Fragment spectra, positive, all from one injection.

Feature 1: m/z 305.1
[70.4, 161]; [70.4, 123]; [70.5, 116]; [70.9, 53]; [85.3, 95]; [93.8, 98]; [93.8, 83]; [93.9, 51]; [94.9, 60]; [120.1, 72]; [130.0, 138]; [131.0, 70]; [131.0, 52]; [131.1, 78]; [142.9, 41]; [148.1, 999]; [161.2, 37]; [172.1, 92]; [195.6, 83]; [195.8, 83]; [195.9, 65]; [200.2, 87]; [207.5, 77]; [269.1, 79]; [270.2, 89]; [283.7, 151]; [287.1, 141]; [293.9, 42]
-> Tentative composition C11H17N2O8+. A better scan would help confirm this. (p = 0.81). RT 80 s.
Possible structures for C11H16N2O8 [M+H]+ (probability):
CC(=O)NC(CC(=O)NC(CCC(=O)O)C(=O)O)C(=O)O: 17%
spaglumic acid, CC(=O)NC(CC(=O)O)C(=O)NC(CCC(=O)O)C(=O)O: 8%
not listed: 75%

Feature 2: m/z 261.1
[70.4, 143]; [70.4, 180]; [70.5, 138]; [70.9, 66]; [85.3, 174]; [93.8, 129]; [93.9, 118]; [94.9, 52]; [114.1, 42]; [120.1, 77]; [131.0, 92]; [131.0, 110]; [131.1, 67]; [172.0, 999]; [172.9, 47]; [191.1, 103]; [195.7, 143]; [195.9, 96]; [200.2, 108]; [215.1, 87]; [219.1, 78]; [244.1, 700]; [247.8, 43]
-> Tentative composition C10H17N2O4S+. A better scan would help confirm this. RT 122 s.

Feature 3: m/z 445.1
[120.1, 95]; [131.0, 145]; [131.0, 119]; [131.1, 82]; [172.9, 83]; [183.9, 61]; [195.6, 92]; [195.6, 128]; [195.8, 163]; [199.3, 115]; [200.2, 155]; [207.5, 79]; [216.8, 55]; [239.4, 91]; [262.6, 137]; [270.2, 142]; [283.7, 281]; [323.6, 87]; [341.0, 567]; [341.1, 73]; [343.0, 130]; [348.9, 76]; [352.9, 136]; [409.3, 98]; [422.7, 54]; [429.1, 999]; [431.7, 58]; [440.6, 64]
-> Likely siloxane background ion. A better scan would help confirm this. (p = 0.93). RT 136 s.

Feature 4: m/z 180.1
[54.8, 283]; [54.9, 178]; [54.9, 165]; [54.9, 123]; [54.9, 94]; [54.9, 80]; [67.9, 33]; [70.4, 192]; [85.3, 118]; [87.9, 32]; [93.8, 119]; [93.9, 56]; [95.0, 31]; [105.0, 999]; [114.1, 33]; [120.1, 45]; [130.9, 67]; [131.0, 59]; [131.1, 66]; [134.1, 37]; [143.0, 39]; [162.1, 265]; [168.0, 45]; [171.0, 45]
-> The ion is C9H10NO3+. A better scan would help confirm this. RT 157 s.

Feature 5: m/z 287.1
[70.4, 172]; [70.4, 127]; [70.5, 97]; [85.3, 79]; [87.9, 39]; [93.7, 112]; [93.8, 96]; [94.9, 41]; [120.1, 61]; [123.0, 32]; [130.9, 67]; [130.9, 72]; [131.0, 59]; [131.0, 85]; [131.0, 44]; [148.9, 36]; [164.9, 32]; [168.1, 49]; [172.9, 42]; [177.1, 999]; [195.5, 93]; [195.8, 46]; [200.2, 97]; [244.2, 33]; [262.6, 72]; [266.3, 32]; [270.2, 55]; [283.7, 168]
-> Tentative composition C9H21O6P2+. A better scan would help confirm this. (p = 0.71). RT 167 s.
Possible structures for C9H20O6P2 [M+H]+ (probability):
CCC1(COP(C)(=O)OC)COP(C)(=O)OC1: 24%
not listed: 76%

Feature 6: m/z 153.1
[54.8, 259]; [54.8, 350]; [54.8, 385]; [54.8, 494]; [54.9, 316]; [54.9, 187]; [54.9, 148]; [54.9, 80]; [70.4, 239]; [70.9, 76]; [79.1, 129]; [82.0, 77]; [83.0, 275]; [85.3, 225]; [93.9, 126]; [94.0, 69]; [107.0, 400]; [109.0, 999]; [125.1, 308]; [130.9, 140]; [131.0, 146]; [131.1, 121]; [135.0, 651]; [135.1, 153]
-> Tentative composition C8H9O3+. A better scan would help confirm this. RT 192 s.

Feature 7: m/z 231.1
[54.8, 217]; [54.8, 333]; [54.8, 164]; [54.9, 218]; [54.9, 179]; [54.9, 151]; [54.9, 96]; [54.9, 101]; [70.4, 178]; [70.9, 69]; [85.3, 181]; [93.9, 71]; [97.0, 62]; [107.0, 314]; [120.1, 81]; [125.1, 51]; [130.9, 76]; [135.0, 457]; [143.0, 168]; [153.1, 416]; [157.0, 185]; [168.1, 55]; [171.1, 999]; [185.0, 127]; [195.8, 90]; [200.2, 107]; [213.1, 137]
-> Tentative composition C10H15O4S+. This spectrum alone may not be enough to confirm it. RT 196 s.

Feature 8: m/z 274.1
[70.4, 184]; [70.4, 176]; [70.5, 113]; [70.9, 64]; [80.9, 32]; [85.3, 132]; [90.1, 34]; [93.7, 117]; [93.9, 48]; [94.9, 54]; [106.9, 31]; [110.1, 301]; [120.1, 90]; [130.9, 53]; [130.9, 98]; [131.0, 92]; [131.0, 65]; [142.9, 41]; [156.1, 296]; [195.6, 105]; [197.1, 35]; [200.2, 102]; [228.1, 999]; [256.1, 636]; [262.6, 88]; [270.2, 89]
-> C14H16N3O3+; most likely C14H15N3O3 as [M+H]+. No structure assigned. A better scan would help confirm this. (p = 0.76). RT 201 s.

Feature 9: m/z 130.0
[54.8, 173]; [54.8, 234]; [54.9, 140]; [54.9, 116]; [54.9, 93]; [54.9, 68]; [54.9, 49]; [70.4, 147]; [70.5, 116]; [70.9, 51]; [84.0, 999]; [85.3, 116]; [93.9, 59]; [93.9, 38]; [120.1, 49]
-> The ion is C5H8NO3+. A better scan would help confirm this. RT 216 s.

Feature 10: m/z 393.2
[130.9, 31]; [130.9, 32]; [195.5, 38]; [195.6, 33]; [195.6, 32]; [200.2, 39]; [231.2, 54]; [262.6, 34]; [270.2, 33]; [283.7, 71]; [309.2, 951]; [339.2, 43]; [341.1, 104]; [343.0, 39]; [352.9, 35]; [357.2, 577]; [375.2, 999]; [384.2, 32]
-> C17H33N2O8+; most likely C17H32N2O8 as [M+H]+. No structure assigned. A better scan would help confirm this. (p = 0.87). RT 246 s.

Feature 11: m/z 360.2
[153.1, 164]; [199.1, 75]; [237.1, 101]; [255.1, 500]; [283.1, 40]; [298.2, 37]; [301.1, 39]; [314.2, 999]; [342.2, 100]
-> Tentative composition C17H30NO7+. A better scan would help confirm this. (p = 0.87). RT 253 s.

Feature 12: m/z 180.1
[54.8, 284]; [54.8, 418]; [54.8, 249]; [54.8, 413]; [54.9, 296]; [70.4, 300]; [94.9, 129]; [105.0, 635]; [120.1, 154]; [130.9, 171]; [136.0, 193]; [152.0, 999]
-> Tentative composition C9H10NO3+. A better scan would help confirm this. RT 261 s.

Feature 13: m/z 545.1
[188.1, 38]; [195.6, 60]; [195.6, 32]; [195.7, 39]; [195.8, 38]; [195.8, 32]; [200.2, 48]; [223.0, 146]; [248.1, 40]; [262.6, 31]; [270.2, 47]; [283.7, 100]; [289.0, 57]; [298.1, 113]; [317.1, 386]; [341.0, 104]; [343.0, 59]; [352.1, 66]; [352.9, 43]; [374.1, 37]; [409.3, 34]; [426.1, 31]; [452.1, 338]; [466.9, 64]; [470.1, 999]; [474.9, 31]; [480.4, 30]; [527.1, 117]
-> C21H29N4O9S2+; most likely C21H28N4O9S2 as [M+H]+. No structure assigned. Likely class: Carboxylic acids and derivatives. A better scan would help confirm this. (p = 0.81). RT 273 s.
Possible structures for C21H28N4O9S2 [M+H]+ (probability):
NC(CSSCC(NC(=O)CCC(NC(=O)Cc1ccccc1)C(=O)O)C(=O)NCC(=O)O)C(=O)O (in silico): 14%
not listed: 86%

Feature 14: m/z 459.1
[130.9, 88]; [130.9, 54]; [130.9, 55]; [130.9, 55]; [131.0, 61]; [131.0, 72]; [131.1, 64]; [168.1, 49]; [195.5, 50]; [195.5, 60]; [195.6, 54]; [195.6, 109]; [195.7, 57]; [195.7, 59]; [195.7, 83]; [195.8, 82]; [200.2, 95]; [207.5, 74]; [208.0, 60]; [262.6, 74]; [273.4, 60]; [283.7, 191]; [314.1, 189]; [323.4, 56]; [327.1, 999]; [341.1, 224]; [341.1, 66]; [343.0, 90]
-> Tentative composition C16H23N6O8S+. A better scan would help confirm this. (p = 0.72). RT 293 s.
Possible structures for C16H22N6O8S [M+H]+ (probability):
CSc1nc(NC(=O)NC(C(=O)O)C(C)O)c2ncn(C3OC(CO)C(O)C3O)c2n1: 24%
not listed: 76%

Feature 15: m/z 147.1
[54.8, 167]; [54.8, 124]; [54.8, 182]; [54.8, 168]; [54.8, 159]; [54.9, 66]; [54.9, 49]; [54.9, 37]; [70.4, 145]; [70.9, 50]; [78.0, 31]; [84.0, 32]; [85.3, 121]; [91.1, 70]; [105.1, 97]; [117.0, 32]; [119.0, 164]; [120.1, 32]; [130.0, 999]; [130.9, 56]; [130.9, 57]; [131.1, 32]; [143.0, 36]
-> The ion is C5H11N2O3+. A better scan would help confirm this. RT 299 s.

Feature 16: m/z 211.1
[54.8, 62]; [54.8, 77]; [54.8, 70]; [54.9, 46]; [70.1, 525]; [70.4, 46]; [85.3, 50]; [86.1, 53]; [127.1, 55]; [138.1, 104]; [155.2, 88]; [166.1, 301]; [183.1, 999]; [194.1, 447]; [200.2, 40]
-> [M+H]+ of C11H18N2O2; a weak lead is Cyclo(proline-leucine), CC(C)CC1NC(=O)C2CCCN2C1=O or something close to it. A better scan would help confirm this. (p = 0.53). RT 327 s.
Possible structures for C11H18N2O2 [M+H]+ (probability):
Cyclo(proline-leucine), CC(C)CC1NC(=O)C2CCCN2C1=O: 53%
not listed: 47%

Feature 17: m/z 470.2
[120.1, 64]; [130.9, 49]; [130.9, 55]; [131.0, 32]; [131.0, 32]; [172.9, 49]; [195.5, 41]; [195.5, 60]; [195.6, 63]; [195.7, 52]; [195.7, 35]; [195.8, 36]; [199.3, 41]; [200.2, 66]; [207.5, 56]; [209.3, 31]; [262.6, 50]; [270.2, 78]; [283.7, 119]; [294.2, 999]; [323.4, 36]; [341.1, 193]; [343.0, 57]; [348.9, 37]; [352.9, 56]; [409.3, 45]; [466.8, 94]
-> Tentative composition C22H32NO10+. A better scan would help confirm this. (p = 0.74). RT 327 s.

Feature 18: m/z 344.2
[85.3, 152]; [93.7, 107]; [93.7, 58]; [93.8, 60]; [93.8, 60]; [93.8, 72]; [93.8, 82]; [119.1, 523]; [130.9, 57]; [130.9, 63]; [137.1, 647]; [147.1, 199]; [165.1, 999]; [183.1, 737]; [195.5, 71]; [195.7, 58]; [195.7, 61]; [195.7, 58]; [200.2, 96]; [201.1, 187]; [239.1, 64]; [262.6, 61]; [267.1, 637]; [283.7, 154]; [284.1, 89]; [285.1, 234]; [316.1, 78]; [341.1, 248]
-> C17H30NO6+; most likely C17H26O6 as [M+NH4]+. No structure assigned. A better scan would help confirm this. (p = 0.72). RT 333 s.

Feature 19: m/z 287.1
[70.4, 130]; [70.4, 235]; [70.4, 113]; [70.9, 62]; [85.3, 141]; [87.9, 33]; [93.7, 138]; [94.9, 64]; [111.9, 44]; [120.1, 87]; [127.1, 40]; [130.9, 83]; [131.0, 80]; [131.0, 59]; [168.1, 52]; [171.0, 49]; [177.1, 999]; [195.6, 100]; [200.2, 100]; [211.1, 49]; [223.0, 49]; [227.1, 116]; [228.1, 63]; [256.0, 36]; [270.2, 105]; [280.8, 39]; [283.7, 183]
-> Tentative composition C9H21O6P2+. A better scan would help confirm this. RT 334 s.

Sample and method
Source: Homo sapiens
Instrument: LTQ Orbitrap
Material: urine
Treatment: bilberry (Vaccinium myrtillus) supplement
Method: positive ionization, DDA, LTQ Orbitrap
Time: 60 min
Dataset: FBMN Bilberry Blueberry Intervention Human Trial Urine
